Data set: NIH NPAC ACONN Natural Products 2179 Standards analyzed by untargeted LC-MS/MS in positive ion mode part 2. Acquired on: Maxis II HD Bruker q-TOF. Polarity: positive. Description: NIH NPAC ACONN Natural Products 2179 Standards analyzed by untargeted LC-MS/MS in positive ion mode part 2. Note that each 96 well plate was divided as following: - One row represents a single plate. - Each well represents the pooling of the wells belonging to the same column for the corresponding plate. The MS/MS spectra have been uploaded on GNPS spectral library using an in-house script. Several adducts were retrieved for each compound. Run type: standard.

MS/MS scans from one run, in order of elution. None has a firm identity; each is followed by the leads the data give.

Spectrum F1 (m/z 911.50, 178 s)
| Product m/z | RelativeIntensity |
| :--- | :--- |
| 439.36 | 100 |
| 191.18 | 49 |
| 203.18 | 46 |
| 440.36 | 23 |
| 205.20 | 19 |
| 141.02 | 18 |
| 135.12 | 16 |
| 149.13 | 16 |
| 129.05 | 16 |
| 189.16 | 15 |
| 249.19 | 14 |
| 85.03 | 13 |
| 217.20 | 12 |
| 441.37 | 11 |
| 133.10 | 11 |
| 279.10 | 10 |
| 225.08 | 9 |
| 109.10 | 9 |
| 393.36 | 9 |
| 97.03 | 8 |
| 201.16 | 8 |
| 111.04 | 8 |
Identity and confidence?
Ion formula probably C47H75O17+.

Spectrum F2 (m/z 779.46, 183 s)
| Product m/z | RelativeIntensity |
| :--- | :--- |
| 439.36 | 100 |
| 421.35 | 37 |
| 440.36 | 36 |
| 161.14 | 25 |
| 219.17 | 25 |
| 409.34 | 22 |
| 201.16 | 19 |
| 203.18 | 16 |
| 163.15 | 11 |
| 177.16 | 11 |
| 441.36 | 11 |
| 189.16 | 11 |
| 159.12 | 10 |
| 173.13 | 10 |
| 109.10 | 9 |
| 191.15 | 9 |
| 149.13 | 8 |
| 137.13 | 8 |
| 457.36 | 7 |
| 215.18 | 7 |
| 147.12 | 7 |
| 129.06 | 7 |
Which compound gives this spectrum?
Ion formula probably C42H67O13+.

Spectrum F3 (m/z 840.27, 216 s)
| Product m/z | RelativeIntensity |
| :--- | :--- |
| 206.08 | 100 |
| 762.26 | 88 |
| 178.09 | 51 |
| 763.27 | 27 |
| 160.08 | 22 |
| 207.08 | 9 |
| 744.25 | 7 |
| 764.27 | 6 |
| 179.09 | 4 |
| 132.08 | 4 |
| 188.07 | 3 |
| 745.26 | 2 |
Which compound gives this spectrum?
Ion formula probably C41H46NO18+.

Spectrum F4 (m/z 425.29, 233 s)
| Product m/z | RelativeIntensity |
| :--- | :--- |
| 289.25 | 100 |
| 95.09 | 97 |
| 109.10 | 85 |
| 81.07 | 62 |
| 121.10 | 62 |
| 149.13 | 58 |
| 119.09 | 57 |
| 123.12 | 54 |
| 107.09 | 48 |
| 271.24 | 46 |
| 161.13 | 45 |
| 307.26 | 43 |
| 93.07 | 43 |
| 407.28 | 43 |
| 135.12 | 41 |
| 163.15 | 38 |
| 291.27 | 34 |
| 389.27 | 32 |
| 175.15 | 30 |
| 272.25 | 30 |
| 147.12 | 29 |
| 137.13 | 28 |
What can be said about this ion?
Ion formula C24H41O6+; adduct and structure open. Likely class: Prenol lipids.
Possible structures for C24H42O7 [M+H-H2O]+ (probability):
CC(CCOC(=O)CCC(=O)O)CCC1(C)C(C)CCC2(C)C1CC(O)C(O)C2(C)O, p=0.30
something else, p=0.70

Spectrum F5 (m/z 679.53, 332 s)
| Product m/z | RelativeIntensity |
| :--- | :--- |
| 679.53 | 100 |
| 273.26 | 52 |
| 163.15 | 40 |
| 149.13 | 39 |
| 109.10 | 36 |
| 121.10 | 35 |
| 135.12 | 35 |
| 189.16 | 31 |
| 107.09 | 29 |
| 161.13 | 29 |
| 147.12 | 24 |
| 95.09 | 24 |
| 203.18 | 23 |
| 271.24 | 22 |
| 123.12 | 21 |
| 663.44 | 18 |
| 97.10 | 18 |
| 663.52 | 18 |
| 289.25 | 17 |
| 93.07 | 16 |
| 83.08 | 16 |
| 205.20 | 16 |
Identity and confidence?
Ion formula probably C44H71O5+. This ion alone may not settle the call.
